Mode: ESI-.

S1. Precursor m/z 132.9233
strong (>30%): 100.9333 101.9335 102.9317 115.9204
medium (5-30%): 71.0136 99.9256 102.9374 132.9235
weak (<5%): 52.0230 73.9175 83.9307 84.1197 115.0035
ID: Likely inorganic or metal-containing ion. tR 667 s. Energy setting: 35.

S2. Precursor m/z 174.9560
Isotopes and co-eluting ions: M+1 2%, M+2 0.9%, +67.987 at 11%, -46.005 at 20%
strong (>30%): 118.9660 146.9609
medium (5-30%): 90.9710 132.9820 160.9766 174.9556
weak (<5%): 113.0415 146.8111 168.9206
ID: Probably not a sample metabolite as such: calcium adduct ion, CaC3H3O6-. tR 667 s. Energy setting: 35.

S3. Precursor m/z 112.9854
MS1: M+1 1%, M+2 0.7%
strong (>30%): 68.9955 [CF3- (loss of CO2)]
weak (<5%): 84.9905 112.9854 [precursor]
ID: [M-H]- of C2HF3O2, probably Trifluoroacetic acid, O=C(O)C(F)(F)F. tR 663 s. Energy setting: 35.
Structure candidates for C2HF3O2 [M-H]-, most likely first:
  Trifluoroacetic acid, O=C(O)C(F)(F)F (81%)
  none of these (19%)

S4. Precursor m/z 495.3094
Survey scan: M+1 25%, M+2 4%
strong (>30%): 78.9588 [O3P-] 96.9599 152.9956 [C3H6O5P-] 419.2929 [C22H44O5P- (loss of C2H4O3)] 495.3099 [precursor]
medium (5-30%): 68.9559 80.9332 171.1696 237.2582 [C17H33-] 269.2076 338.2678 351.1884
ID: Ion formula probably C24H48O8P-. tR 667 s. Energy setting: 35.
Structure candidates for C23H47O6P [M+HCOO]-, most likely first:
  (3-icosoxy-2-oxopropyl) dihydrogen phosphate, CCCCCCCCCCCCCCCCCCCCOCC(=O)COP(=O)(O)O (13%)
  none of these (87%)

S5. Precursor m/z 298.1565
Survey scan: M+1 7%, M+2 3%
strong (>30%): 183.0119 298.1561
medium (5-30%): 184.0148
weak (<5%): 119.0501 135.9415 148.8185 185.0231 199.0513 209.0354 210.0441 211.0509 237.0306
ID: Ion C16H25O3S-, likely [M-H]- of C16H26O3S; structure open. Likely class: Benzene and substituted derivatives. What was isolated is the M+1 isotope of that ion. tR 663 s. Energy setting: 35.

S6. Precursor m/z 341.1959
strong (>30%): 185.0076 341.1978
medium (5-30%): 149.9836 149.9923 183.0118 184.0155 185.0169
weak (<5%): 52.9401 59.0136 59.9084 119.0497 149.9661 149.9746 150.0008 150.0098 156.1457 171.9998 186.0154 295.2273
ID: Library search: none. No formula scored well. The spectrum may be mixed. tR 662 s. Energy setting: 35.

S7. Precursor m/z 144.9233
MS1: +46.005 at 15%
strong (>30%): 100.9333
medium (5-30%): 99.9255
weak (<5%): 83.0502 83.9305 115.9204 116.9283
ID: Likely inorganic or metal-containing ion. tR 663 s. Energy setting: 35.

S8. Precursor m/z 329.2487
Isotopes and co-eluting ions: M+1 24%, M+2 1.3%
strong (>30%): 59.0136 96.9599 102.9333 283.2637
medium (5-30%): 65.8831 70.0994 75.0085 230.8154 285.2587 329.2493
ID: Ion formula probably C22H33O2-. This scan alone may not settle the call. Much of the strong signal is not assigned to this ion. tR 661 s. Energy setting: 35.

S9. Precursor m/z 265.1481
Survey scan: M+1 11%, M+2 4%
strong (>30%): 96.9598 [HO4S- (loss of C12H24)] 265.1476 [precursor]
weak (<5%): 78.9588 79.9570 255.2327
ID: Ion C12H25O4S-, likely [M-H]- of C12H26O4S; structure open. tR 666 s. Energy setting: 35.
Structure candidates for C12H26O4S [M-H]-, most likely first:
  Dodecyl sulfate, CCCCCCCCCCCCOS(=O)(=O)O (30%)
  dodecan-5-yl hydrogen sulfate, CCCCCCCC(CCCC)OS(=O)(=O)O (6%)
  dodecan-6-yl hydrogen sulfate, CCCCCCC(CCCCC)OS(=O)(=O)O (6%)
  2-methylundecyl hydrogen sulfate, CCCCCCCCCC(C)COS(=O)(=O)O (5%)
  7-methylundecyl hydrogen sulfate, CCCCC(C)CCCCCCOS(=O)(=O)O (4%)
  none of these (49%)

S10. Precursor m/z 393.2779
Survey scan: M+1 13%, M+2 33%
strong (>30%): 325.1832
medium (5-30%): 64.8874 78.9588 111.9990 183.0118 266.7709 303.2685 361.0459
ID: Ion formula probably C20H42O5P-. Another ion of the same compound would help confirm this. Much of the strong signal is not assigned to this ion. tR 665 s. Energy setting: 35.

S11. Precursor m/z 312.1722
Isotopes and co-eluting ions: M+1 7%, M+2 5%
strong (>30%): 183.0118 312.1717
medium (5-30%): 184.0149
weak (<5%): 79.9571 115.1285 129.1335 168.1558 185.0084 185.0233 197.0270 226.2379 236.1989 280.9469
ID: Ion C17H27O3S-, likely [M-H]- of C17H28O3S; structure open. Likely class: Benzene and substituted derivatives. What was isolated is the M+1 isotope of that ion. tR 667 s. Energy setting: 35.

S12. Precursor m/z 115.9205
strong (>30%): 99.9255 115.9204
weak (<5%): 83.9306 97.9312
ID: Likely inorganic or metal-containing ion. This scan alone may not settle the call. tR 662 s. Energy setting: 35.

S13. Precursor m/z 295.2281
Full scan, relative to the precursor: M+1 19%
strong (>30%): 59.0136 [C2H3O2-] 295.2282 [precursor]
medium (5-30%): 54.0591 96.9598 98.9556 114.9332 238.1103
ID: Composition C18H31O3-; not identified further. This scan alone may not settle the call. tR 661 s. Energy setting: 35.
Structure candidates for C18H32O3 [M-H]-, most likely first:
  CC(=O)OCCC1C(C)(O)CCC2C(C)(C)CCCC21C (6%)
  none of these (94%)

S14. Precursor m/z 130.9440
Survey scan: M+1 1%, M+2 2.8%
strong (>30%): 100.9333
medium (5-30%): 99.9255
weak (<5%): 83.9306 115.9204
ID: Likely inorganic or metal-containing ion. tR 666 s. Energy setting: 35.

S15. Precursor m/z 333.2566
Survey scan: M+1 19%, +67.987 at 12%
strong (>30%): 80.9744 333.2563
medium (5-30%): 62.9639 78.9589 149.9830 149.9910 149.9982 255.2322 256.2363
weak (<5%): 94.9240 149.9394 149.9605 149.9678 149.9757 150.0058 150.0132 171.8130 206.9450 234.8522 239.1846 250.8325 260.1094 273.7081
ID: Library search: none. Tentative formulas, best first: C18H38O3P- (score 0.24, explains 36%). tR 667 s. Energy setting: 35.

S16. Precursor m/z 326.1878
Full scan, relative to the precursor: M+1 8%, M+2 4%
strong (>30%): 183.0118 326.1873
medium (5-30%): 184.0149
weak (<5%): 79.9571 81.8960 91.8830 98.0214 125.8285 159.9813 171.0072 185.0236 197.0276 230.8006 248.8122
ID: [M-H]- of C18H30O3S; a weak lead is 4-dodecan-6-ylbenzenesulfonic acid, CCCCCCC(CCCCC)c1ccc(S(=O)(=O)O)cc1 or something close to it. What was isolated is the M+1 isotope of that ion. tR 666 s. Energy setting: 35.

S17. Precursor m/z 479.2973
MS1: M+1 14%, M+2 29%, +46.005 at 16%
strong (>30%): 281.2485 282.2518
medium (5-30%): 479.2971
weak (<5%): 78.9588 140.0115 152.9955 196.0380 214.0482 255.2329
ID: Composition C23H45NO7P-; not identified further. What was isolated is the M+1 isotope of that ion. tR 665 s. Energy setting: 35.

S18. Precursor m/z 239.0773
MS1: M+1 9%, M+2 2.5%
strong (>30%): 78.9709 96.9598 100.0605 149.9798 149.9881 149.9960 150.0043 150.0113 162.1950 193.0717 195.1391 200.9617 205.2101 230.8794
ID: Composition C8H15O8-; not identified further. Much of the strong signal is not assigned to this ion. tR 666 s. Energy setting: 35.

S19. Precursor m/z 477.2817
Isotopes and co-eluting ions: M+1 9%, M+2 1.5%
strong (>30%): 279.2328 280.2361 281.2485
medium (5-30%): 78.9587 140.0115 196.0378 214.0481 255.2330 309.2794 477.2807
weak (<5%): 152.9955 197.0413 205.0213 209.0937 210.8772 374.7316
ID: Composition C23H43NO7P-; not identified further. Likely class: Glycerophospholipids. What was isolated is the M+1 isotope of that ion. tR 663 s. Energy setting: 35.

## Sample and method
Organism or sample type: Homo sapiens
Acquired on: Thermo Fusion Tribrid Orbitrap
Clinical group: ulcerative colitis
Treatment: before FMT-AID
Material: colon biopsy
Run details: sample source: Biopsy; chromatography: Reversed phase; ACQUITY UPLC CSH C18 (100 x 1 mm, 1.7 um); factor: Pre-FMT
Title: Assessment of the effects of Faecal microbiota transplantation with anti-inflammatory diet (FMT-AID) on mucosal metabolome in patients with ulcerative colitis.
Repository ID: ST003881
